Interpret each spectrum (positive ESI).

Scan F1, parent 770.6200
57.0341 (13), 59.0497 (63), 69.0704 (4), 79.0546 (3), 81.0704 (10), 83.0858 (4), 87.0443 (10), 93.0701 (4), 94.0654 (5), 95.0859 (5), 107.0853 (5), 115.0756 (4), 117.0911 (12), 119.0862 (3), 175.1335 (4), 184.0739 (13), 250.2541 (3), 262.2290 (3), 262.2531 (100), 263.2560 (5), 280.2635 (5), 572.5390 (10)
Likely formula C44H83NO9 ([M+H]+, ion C44H84NO9+). Eluted at 7.5 min.
Annotated peaks: 572.5390: C38H70NO2+; 280.2635: C18H34NO+; 262.2531: C18H32N+; 184.0739: C9H12O4+•; 117.0911: C6H13O2+; 115.0756: C6H11O2+; 107.0853: C8H11+; 95.0859: C7H11+; 94.0654: C6H8N+; 87.0443: C4H7O2+; 81.0704: C6H9+; 59.0497: C3H7O+; 57.0341: C3H5O+

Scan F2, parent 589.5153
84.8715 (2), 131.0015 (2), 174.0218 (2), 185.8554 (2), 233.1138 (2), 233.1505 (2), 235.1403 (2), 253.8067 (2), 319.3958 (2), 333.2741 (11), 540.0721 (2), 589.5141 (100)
Tentative composition C36H70NaO4+. This scan alone may not settle the call. Eluted at 7.5 min.

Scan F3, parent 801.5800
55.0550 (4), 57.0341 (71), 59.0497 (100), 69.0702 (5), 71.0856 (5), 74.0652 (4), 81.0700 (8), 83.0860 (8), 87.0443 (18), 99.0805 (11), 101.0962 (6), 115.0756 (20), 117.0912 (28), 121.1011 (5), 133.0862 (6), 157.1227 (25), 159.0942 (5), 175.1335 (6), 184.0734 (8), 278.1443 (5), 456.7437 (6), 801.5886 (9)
Low-mass fragments fit 157.1227 C9H17O2+, 117.0912 C6H13O2+, 115.0756 C6H11O2+, 101.0962 C6H13O+, 87.0443 C4H7O2+, 83.0860 C6H11+, 81.0700 C6H9+, 71.0856 C5H11+, 69.0702 C5H9+, 59.0497 C3H7O+, 57.0341 C3H5O+. Eluted at 7.5 min.

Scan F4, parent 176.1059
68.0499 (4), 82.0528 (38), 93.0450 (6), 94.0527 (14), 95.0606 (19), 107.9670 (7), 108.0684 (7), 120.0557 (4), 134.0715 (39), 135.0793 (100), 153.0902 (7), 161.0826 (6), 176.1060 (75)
Unknown. Eluted at 7.5 min.

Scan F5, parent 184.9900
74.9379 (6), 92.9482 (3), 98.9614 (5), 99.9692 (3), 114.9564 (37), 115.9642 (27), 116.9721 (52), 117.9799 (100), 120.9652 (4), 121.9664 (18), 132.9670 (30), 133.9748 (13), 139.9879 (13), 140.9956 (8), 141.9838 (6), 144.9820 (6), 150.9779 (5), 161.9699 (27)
Likely inorganic or metal-containing ion. Eluted at 7.6 min.

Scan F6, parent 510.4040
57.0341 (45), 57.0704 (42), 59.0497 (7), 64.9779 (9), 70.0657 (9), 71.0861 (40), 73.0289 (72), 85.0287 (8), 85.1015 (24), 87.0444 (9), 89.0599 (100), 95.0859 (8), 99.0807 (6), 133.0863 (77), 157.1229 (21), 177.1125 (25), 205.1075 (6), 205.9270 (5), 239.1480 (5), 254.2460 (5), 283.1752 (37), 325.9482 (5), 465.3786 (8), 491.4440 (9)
Low-mass fragments fit 157.1229 C9H17O2+, 99.0807 C6H11O+, 95.0859 C7H11+, 89.0599 C4H9O2+, 87.0444 C4H7O2+, 85.1015 C6H13+, 85.0287 C4H5O2+, 73.0289 C3H5O2+, 71.0861 C5H11+, 70.0657 C4H8N+, 59.0497 C3H7O+, 57.0704 C4H9+, 57.0341 C3H5O+. Possible markers: 89.0599 (polyethylene glycol unit). Eluted at 7.5 min.

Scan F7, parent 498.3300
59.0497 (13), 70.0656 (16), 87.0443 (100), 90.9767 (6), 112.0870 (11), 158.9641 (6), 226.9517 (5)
Tentative composition C23H48NO10+. This scan alone may not settle the call. Eluted at 7.4 min.
Annotated peaks: 87.0443: C4H7O2+; 59.0497: C3H7O+

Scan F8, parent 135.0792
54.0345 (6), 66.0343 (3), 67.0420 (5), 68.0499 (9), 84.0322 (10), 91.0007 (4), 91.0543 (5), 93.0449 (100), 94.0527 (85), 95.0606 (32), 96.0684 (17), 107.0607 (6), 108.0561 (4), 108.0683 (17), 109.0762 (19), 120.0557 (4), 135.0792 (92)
Losses from the precursor: HCN to 108.0683. Low-mass fragments fit 107.0607 C6H7N2+, 95.0606 C5H7N2+, 93.0449 C5H5N2+, 68.0499 C4H6N+. Eluted at 7.6 min.

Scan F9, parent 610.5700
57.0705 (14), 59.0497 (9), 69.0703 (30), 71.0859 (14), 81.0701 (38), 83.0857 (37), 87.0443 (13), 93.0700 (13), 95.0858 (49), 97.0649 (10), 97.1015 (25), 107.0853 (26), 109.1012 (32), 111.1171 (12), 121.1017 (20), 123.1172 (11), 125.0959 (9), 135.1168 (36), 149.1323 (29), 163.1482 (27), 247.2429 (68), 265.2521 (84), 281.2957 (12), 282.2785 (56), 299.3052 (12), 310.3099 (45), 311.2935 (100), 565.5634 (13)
Low-mass fragments fit 163.1482 C12H19+, 149.1323 C11H17+, 135.1168 C10H15+, 123.1172 C9H15+, 111.1171 C8H15+, 109.1012 C8H13+, 107.0853 C8H11+, 97.1015 C7H13+, 97.0649 C6H9O+, 95.0858 C7H11+, 93.0700 C7H9+, 87.0443 C4H7O2+, 83.0857 C6H11+, 81.0701 C6H9+, 71.0859 C5H11+, 69.0703 C5H9+, 59.0497 C3H7O+, 57.0705 C4H9+. Eluted at 7.4 min.

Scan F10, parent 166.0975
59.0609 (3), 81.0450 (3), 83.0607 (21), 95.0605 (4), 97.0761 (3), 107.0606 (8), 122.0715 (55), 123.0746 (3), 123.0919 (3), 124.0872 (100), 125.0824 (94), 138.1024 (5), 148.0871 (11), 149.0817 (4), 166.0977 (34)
Likely formula C8H11N3O ([M+H]+, ion C8H12N3O+). Eluted at 7.6 min.
Annotated peaks: 166.0977: precursor; 148.0871: C8H10N3+ (loss of H2O); 138.1024: C7H12N3+ (loss of CO); 124.0872: C6H10N3+ (loss of C2H2O); 122.0715: C6H8N3+ (loss of C2H4O); 107.0606: C6H7N2+ (loss of C2H5NO); 83.0607: C4H7N2+ (loss of C4H5NO)
Structure candidates for C8H11N3O [M+H]+, most likely first: N-[(2-methylpyrimidin-4-yl)methyl]acetamide, CC(=O)NCc1ccnc(C)n1, p=0.05; CC(=O)Cc1cnc(C)nc1N (in silico), p=0.05; Cc1ncc(CCC=O)c(N)n1 (in silico), p=0.03; other, p=0.87

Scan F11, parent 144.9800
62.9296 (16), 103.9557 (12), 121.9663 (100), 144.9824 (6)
Likely inorganic or metal-containing ion. This scan alone may not settle the call. Eluted at 7.6 min.

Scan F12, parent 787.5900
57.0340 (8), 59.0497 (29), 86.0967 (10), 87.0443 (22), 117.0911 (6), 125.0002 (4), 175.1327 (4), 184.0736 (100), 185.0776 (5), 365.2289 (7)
Low-mass fragments fit 117.0911 C6H13O2+, 87.0443 C4H7O2+, 86.0967 C5H12N+, 59.0497 C3H7O+, 57.0340 C3H5O+. Eluted at 7.5 min.

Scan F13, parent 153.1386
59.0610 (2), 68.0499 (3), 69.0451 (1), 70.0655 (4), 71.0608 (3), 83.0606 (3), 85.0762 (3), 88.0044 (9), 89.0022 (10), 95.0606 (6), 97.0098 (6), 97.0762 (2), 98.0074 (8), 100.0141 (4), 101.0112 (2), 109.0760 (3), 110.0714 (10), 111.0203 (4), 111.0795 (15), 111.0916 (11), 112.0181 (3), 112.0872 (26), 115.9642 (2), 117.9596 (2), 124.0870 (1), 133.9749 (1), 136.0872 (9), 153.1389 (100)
Ion formula C9H17N2+; adduct and structure open. This scan alone may not settle the call. Eluted at 7.5 min.

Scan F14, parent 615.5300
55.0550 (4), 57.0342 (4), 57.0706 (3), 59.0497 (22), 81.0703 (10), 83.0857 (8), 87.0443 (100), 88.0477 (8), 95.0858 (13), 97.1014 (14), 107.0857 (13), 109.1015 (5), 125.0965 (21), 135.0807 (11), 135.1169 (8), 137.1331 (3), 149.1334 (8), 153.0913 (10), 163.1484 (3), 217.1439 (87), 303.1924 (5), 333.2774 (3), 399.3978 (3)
Likely formula C38H72O4 ([M+Na]+, ion C38H72NaO4+). This scan alone may not settle the call. Eluted at 7.5 min.
Annotated peaks: 303.1924: C17H28NaO3+; 217.1439: C11H21O4+; 153.0913: C9H13O2+; 149.1334: C11H17+; 135.1169: C10H15+; 109.1015: C8H13+; 107.0857: C8H11+; 97.1014: C7H13+; 95.0858: C7H11+; 87.0443: C4H7O2+; 83.0857: C6H11+; 81.0703: C6H9+; 59.0497: C3H7O+
Structure candidates for C38H72O4 [M+Na]+, most likely first: 14-[(Z)-octadec-9-enoyl]oxyicosanoic acid, CCCCCCCCC=CCCCCCCCC(=O)OC(CCCCCC)CCCCCCCCCCCCC(=O)O, p=0.05; 9-[(Z)-octadec-9-enoyl]oxyicosanoic acid, CCCCCCCCC=CCCCCCCCC(=O)OC(CCCCCCCCCCC)CCCCCCCC(=O)O, p=0.04; 12-[(Z)-octadec-9-enoyl]oxyicosanoic acid, CCCCCCCCC=CCCCCCCCC(=O)OC(CCCCCCCC)CCCCCCCCCCC(=O)O, p=0.04; 7-[(Z)-octadec-9-enoyl]oxyicosanoic acid, CCCCCCCCC=CCCCCCCCC(=O)OC(CCCCCCCCCCCCC)CCCCCC(=O)O, p=0.04; 5-[(Z)-octadec-9-enoyl]oxyicosanoic acid, CCCCCCCCC=CCCCCCCCC(=O)OC(CCCCCCCCCCCCCCC)CCCC(=O)O, p=0.03; other, p=0.80

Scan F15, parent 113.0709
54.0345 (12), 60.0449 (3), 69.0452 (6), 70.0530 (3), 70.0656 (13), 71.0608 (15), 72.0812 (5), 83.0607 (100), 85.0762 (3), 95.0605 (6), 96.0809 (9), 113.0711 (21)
Likely formula C5H8N2O ([M+H]+, ion C5H9N2O+). Eluted at 7.6 min.
Annotated peaks: 113.0711: precursor; 95.0605: C5H7N2+ (loss of H2O); 83.0607: C4H7N2+ (loss of CH2O); 71.0608: C3H7N2+ (loss of C2H2O); 70.0656: C4H8N+ (loss of HNCO); 69.0452: C3H5N2+ (loss of C2H4O); 54.0345: C3H4N+ (loss of C2H5NO)

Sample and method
Sample origin: Homo sapiens
MS platform: Q Exactive
Sample: extract: ethanol-water (9:1); clinical group: healthy; material: anal region; method: C18 positive ESI, Q Exactive
Data set: Amerindians UrbanizationGradient
MassIVE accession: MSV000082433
